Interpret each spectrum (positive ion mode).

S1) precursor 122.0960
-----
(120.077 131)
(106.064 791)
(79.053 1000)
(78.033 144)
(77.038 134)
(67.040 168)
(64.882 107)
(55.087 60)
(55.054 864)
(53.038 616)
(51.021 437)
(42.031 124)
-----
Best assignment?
The ion is C8H12N+. This scan alone may not settle the call. Confidence 0.98. Eluted at 923 s.
Fragment ions: 106.064 C7H8N+ (CH4 lost); 78.033 C5H4N+ (C3H8 lost); 77.038 C6H5+ (C2H7N lost); 55.054 C4H7+ (C4H5N lost); 53.038 C4H5+ (C4H7N lost)

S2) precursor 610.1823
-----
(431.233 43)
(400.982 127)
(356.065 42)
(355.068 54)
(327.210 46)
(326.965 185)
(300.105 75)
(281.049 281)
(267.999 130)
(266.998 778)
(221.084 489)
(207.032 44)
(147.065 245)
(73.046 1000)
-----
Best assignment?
Reads as siloxane background ion. Confidence 0.95. Eluted at 924 s.

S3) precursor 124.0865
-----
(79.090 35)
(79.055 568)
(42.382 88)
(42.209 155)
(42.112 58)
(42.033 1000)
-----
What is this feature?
The ion is C6H10N3+. This scan alone may not settle the call. Eluted at 936 s.

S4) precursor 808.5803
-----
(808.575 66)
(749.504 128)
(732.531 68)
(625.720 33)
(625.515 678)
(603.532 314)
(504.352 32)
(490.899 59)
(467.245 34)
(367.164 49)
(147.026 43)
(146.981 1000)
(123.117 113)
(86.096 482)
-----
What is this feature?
Ion formula probably C44H84NNaO8P+. Class: Glycerophospholipids. Confidence 0.77. Eluted at 936 s.
Fragment ions: 808.575 C44H84NNaO8P+ (precursor); 749.504 C41H75NaO8P+ (C3H9N lost); 147.026 C3H8NaO5+; 146.981 C2H5NaO4P+; 123.117 C9H15+; 86.096 C5H12N+

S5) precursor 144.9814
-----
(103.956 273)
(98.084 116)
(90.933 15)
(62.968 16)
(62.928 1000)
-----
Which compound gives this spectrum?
Reads as inorganic or metal-containing ion. Confidence 0.80. Eluted at 937 s.

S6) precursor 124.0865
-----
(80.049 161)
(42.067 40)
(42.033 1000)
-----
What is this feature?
The ion is C6H10N3+. Confidence 0.98. Eluted at 948 s.
Fragment ions: 80.049 C5H6N+ (CH4N2 lost); 42.033 C2H4N+ (C4H6N2 lost)

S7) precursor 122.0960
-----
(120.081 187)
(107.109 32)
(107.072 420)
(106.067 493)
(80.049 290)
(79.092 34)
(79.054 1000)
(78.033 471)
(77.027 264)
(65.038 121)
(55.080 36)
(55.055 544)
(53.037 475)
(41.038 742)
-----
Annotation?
C8H12N+; most likely C8H11N as [M+H]+. No structure assigned. This scan alone may not settle the call. Confidence 0.93. Eluted at 953 s.
Candidates for C8H11N [M+H]+, with the chance of each: 2,4,6-Trimethylpyridine, Cc1cc(C)nc(C)c1 26%; 2,3,6-trimethylpyridine, Cc1ccc(C)c(C)n1 6%; 2,3,5-Trimethylpyridine, Cc1cnc(C)c(C)c1 4%; other 64%
Fragment ions: 80.049 C5H6N+ (C3H6 lost); 79.054 C6H7+ (C2H5N lost); 78.033 C5H4N+ (C3H8 lost); 65.038 C5H5+ (C3H7N lost); 53.037 C4H5+ (C4H7N lost); 41.038 C3H5+ (C5H7N lost)

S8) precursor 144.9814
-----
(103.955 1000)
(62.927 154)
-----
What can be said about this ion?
Reads as inorganic or metal-containing ion. This scan alone may not settle the call. Confidence 0.78. Eluted at 963 s.

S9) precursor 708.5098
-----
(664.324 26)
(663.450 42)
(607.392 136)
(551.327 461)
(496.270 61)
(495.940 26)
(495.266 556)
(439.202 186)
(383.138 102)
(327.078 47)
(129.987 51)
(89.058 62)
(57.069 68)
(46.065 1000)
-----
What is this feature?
By mass alone: 57.069 C4H9+, 46.065 C2H8N+. No confident formula. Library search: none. Eluted at 974 s.

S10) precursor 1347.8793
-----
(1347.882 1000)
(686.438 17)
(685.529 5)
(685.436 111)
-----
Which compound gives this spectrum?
The ion is C84H126NaO8P2+. Another ion of the same compound would help confirm this. Eluted at 975 s.

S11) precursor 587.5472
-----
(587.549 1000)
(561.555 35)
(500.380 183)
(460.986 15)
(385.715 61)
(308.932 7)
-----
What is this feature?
Reads as inorganic or metal-containing ion. Confidence 0.65. Eluted at 979 s.

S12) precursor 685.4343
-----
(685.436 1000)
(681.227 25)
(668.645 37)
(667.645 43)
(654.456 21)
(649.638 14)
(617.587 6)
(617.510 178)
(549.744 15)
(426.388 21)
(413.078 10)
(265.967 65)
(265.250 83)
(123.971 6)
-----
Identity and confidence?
The ion is C42H63NaO4P+. Another ion of the same compound would help confirm this. Eluted at 984 s.

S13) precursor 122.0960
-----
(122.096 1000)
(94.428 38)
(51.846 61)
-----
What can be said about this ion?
The ion is C8H12N+. This scan alone may not settle the call. Eluted at 991 s.

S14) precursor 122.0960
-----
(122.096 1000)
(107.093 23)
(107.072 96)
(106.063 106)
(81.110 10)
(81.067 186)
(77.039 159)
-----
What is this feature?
The ion is C8H12N+. Eluted at 991 s.

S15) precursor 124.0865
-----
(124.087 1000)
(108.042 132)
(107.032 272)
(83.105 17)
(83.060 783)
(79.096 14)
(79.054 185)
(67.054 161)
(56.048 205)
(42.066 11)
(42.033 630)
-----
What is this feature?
The ion is C6H10N3+. This scan alone may not settle the call. Eluted at 993 s.

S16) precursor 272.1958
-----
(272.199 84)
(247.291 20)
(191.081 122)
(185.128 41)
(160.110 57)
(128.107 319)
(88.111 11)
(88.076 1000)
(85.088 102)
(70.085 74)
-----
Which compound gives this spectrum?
Ion formula probably C13H26N3O3+. This scan alone may not settle the call. Confidence 0.60. Eluted at 996 s.
Fragment ions: 272.199 C13H26N3O3+ (precursor); 185.128 C9H17N2O2+ (C4H9NO lost); 128.107 C7H14NO+ (C6H12N2O2 lost); 88.076 C4H10NO+ (C9H16N2O2 lost)

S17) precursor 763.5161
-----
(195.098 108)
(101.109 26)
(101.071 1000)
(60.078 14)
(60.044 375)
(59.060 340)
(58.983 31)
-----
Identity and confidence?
By mass alone: 101.071 C4H9N2O+, 60.044 C2H6NO+, 59.060 C2H7N2+. No confident formula. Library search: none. Eluted at 1007 s.

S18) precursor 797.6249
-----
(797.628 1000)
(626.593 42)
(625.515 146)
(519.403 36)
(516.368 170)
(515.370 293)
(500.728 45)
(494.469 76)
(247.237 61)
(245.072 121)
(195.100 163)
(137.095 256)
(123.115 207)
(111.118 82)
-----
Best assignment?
The ion is C48H86NaO7+. This scan alone may not settle the call. Eluted at 1013 s.

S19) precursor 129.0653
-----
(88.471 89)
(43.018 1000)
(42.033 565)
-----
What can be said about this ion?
Ion formula probably C5H9N2O2+. Confidence 0.73. Eluted at 1019 s.
Fragment ions: 43.018 C2H3O+ (C3H6N2O lost); 42.033 C2H4N+ (C3H5NO2 lost)

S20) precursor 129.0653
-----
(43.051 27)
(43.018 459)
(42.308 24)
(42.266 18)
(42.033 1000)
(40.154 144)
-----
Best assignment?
The ion is C5H9N2O2+. This scan alone may not settle the call. Eluted at 1021 s.

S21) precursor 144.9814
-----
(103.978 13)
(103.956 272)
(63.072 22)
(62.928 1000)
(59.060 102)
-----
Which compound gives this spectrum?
Ion formula probably C2H7ClO3P+. This scan alone may not settle the call. Some main peaks are unassigned, so the spectrum may be mixed. Eluted at 1022 s.

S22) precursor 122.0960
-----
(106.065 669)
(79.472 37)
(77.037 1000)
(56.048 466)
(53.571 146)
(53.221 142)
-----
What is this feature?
C8H12N+; most likely C8H11N as [M+H]+. No structure assigned. Some main peaks are unassigned, so the spectrum may be mixed. Eluted at 1032 s.

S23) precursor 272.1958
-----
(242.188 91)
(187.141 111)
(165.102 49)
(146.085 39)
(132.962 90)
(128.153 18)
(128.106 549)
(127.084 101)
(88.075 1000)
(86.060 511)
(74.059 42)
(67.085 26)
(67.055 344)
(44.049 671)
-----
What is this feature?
Ion formula probably C13H26N3O3+. This scan alone may not settle the call. Confidence 0.73. Eluted at 1037 s.
Fragment ions: 128.106 C7H14NO+ (C6H12N2O2 lost); 88.075 C4H10NO+ (C9H16N2O2 lost); 86.060 C4H8NO+ (C9H18N2O2 lost); 74.059 C3H8NO+ (C10H18N2O2 lost); 67.055 C5H7+; 44.049 C2H6N+

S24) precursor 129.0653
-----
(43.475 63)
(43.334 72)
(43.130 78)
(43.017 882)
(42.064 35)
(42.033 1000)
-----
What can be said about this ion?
Ion formula probably C5H9N2O2+. Confidence 0.73. Eluted at 1047 s.
Fragment ions: 43.017 C2H3O+ (C3H6N2O lost); 42.033 C2H4N+ (C3H5NO2 lost)

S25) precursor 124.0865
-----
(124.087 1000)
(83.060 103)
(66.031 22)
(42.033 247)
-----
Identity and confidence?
The ion is C6H10N3+. This scan alone may not settle the call. Confidence 0.98. Eluted at 1054 s.
Fragment ions: 124.087 C6H10N3+ (precursor); 83.060 C4H7N2+ (C2H3N lost); 42.033 C2H4N+ (C4H6N2 lost)

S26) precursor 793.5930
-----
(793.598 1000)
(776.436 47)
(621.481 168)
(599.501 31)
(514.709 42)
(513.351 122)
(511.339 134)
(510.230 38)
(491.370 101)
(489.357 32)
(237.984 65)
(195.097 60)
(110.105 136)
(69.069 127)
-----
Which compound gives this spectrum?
C48H82NaO7+; most likely C48H82O7 as [M+Na]+. No structure assigned. This scan alone may not settle the call. Confidence 0.75. Eluted at 1060 s.
Fragment ions: 793.598 C48H82NaO7+ (precursor); 621.481 C39H66NaO4+ (C9H16O3 lost); 489.357 C30H49O5+; 69.069 C5H9+

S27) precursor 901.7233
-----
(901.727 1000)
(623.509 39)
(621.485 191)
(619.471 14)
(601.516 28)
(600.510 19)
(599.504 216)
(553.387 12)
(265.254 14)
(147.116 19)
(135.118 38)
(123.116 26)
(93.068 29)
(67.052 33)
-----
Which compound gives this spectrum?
Ion formula probably C57H98NaO6+. Eluted at 1062 s.
Fragment ions: 901.727 C57H98NaO6+ (precursor); 599.504 C39H67O4+; 147.116 C11H15+; 123.116 C9H15+

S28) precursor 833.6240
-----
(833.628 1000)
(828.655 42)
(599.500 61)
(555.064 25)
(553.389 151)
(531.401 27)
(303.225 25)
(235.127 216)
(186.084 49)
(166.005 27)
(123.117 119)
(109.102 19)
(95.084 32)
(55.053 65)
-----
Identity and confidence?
Ion formula probably C51H86NaO7+. This scan alone may not settle the call. Confidence 0.71. Eluted at 1062 s.
Candidates for C51H86O7 [M+Na]+, with the chance of each: CCC=CCC1C(O)CCC1CC(=O)OCC(COC(=O)CCCCCCCC=CCC=CCCCCC)OC(=O)CCCCCCCC=CCC=CCCCCC 16%; CCC=CCC1C(O)CCC1CC(=O)OC(COC(=O)CCCCCCCC=CCC=CCCCCC)COC(=O)CCCCCCCC=CCC=CCCCCC 6%; other 78%
Fragment ions: 833.628 C51H86NaO7+ (precursor); 553.389 C35H53O5+; 123.117 C9H15+; 55.053 C4H7+

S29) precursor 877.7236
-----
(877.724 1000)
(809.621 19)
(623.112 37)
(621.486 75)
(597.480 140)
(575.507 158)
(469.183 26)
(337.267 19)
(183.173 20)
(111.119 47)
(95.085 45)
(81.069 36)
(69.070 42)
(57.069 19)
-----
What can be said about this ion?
Ion formula probably C55H98NaO6+. Eluted at 1071 s.

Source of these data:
Sample origin: Aspergillus section Flavi
Acquired on: Agilent Quadrupole Time-of-Flight LC/MS
Preparation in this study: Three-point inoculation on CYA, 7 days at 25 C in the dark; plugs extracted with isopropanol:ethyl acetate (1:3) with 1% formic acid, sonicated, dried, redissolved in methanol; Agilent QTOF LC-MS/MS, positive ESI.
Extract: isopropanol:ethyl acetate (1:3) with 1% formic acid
Time: 7 days
Medium: Czapek yeast agar (CYA)
Material: agar culture plugs
Dataset: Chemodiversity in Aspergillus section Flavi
